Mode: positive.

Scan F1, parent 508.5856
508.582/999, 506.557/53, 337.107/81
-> Best ion formula, uncertain: C35H74N+. This scan alone may not settle the call. RT = 9.6 min

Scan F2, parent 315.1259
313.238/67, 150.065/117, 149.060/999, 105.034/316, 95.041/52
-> Likely Diethylene glycol dibenzoate, O=C(OCCOCCOC(=O)c1ccccc1)c1ccccc1 or a close isomer (C18H18O5, [M+H]+). RT = 9.8 min.
Annotated peaks: 105.034 = C7H5O+; 149.060 = C9H9O2+
Ranked candidates for C18H18O5 [M+H]+: Diethylene glycol dibenzoate, O=C(OCCOCCOC(=O)c1ccccc1)c1ccccc1 0.45; something else 0.55

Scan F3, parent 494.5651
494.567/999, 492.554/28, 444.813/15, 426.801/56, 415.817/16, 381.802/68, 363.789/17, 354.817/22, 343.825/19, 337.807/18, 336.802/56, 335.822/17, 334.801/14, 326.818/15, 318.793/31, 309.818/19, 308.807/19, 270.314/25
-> Reads as inorganic or metal-containing ion. RT = 9.9 min

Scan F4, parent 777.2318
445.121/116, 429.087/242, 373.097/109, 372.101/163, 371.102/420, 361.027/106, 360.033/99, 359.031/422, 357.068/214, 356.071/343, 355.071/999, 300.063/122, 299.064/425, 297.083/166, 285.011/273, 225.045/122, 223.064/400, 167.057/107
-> Reads as siloxane background ion. RT = 10.1 min

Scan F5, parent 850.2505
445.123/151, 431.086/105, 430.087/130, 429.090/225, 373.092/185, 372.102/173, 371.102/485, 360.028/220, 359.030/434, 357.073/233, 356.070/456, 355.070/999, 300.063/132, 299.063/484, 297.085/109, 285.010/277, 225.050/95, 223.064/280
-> Reads as siloxane background ion. RT = 10.2 min

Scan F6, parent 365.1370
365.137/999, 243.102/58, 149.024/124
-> Best ion formula, uncertain: C20H22NaO5+. RT = 10.2 min.
Annotated peaks: 149.024 = C8H5O3+; 365.137 = C20H22NaO5+ precursor
Ranked candidates for C20H22O5 [M+Na]+: Di(propylene glycol) dibenzoate, CC(COCC(C)OC(=O)c1ccccc1)OC(=O)c1ccccc1 0.07; 3-(3-benzoyloxypropoxy)propyl benzoate, O=C(OCCCOCCCOC(=O)c1ccccc1)c1ccccc1 0.07; [2-(benzoyloxymethyl)-2-(hydroxymethyl)butyl] benzoate, CCC(CO)(COC(=O)c1ccccc1)COC(=O)c1ccccc1 0.07; 2-(2-benzoyloxypropoxy)propyl benzoate, CC(COC(=O)c1ccccc1)OCC(C)OC(=O)c1ccccc1 0.05; something else 0.74

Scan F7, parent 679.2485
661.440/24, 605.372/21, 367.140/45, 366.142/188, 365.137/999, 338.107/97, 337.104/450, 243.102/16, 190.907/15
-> Formula candidates: C29H43O18+, score 0.24. RT = 10.3 min

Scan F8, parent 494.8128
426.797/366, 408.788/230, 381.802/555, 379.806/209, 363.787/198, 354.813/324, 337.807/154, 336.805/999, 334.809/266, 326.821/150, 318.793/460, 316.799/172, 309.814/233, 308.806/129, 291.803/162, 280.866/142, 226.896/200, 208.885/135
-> Reads as inorganic or metal-containing ion. RT = 10.5 min

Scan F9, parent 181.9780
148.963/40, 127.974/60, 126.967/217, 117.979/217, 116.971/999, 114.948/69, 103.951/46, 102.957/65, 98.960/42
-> Reads as inorganic or metal-containing ion. RT = 10.5 min

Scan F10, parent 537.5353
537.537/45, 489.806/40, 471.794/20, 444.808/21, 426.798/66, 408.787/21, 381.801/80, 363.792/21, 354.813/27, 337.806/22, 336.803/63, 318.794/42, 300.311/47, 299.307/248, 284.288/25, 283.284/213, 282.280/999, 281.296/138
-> [M+H]+ of C34H68N2O2; a weak lead is N-[2-(hexadecanoylamino)ethyl]hexadecanamide, CCCCCCCCCCCCCCCC(=O)NCCNC(=O)CCCCCCCCCCCCCCC or something close to it. Likely class: Fatty Acyls. This scan alone may not settle the call. RT = 10.9 min.
Annotated peaks: 281.296 = C18H37N2+; 282.280 = C18H36NO+; 299.307 = C18H39N2O+; 537.537 = C34H69N2O2+ precursor
Ranked candidates for C34H68N2O2 [M+H]+: N-[2-(hexadecanoylamino)ethyl]hexadecanamide, CCCCCCCCCCCCCCCC(=O)NCCNC(=O)CCCCCCCCCCCCCCC 0.60; something else 0.40

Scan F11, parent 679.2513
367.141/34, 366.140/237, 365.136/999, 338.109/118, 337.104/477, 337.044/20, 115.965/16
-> Formula candidates: C33H44O13P+, score 0.17. RT = 10.9 min

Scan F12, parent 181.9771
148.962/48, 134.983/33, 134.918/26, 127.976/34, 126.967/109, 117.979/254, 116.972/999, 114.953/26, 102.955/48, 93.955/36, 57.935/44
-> Reads as inorganic or metal-containing ion. RT = 10.9 min

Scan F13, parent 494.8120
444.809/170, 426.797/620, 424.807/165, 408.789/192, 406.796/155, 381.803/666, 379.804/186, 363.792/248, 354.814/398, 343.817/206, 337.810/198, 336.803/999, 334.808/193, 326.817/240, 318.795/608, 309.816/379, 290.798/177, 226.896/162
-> Reads as inorganic or metal-containing ion. RT = 10.9 min

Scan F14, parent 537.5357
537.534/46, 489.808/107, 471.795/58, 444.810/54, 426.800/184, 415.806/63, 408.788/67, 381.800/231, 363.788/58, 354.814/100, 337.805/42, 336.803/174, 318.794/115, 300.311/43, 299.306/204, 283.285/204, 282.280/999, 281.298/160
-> [M+H]+ of C34H68N2O2; a weak lead is N-[2-(hexadecanoylamino)ethyl]hexadecanamide, CCCCCCCCCCCCCCCC(=O)NCCNC(=O)CCCCCCCCCCCCCCC or something close to it. Likely class: Fatty Acyls. RT = 11.4 min.
Annotated peaks: 281.298 = C18H37N2+; 282.280 = C18H36NO+; 299.306 = C18H39N2O+; 537.534 = C34H69N2O2+ precursor
Ranked candidates for C34H68N2O2 [M+H]+: N-[2-(hexadecanoylamino)ethyl]hexadecanamide, CCCCCCCCCCCCCCCC(=O)NCCNC(=O)CCCCCCCCCCCCCCC 0.65; something else 0.35

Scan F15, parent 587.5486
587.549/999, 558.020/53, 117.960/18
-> Composition C36H72N2NaO2+; not identified further. Another ion of the same compound would help confirm this. RT = 11.9 min

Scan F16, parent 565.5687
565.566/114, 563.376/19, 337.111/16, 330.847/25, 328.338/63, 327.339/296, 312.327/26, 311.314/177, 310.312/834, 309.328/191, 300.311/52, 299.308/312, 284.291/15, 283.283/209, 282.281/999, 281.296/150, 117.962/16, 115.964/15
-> Likely N-[2-(hexadecanoylamino)ethyl]octadecanamide, CCCCCCCCCCCCCCCCCC(=O)NCCNC(=O)CCCCCCCCCCCCCCC or a close isomer (C36H72N2O2, [M+H]+). Likely class: Fatty Acyls. RT = 12.0 min.
Annotated peaks: 281.296 = C18H37N2+; 282.281 = C18H36NO+; 299.308 = C18H39N2O+; 309.328 = C20H41N2+; 310.312 = C20H40NO+; 327.339 = C20H43N2O+; 565.566 = C36H73N2O2+ precursor
Ranked candidates for C36H72N2O2 [M+H]+: N-[2-(hexadecanoylamino)ethyl]octadecanamide, CCCCCCCCCCCCCCCCCC(=O)NCCNC(=O)CCCCCCCCCCCCCCC 0.73; something else 0.27

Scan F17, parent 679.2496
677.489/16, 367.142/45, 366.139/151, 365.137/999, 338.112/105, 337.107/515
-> Formula candidates: C29H43O18+, score 0.11. RT = 12.0 min

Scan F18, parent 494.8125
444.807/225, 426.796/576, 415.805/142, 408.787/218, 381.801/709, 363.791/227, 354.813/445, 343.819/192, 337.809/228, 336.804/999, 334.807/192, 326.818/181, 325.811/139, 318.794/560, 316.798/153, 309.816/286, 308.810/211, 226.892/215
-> Reads as inorganic or metal-containing ion. RT = 12.0 min

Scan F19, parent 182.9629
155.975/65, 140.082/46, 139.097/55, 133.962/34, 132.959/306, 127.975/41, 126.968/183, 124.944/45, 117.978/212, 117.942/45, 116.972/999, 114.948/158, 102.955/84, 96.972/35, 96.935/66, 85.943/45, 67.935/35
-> Reads as inorganic or metal-containing ion. RT = 12.2 min

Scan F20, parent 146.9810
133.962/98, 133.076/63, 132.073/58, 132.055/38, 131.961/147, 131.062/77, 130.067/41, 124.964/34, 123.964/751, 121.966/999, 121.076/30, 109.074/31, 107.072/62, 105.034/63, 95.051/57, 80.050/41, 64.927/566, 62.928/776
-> Reads as inorganic or metal-containing ion. RT = 12.2 min

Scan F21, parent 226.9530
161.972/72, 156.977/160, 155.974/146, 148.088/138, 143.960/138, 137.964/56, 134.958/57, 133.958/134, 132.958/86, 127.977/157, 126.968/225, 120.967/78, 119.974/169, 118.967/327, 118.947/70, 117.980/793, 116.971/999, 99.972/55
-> Reads as inorganic or metal-containing ion. RT = 12.2 min

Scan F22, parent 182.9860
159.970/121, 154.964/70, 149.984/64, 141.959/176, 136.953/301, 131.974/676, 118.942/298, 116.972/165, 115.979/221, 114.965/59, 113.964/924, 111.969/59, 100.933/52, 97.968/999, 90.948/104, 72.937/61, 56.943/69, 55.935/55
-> Reads as inorganic or metal-containing ion. RT = 12.5 min

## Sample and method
Instrument: maXis
Study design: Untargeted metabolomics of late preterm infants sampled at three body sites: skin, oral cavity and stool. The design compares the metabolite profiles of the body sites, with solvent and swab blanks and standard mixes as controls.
Run details: run type: blank; method: C18 RP-UPLC maXis Impact positive mode
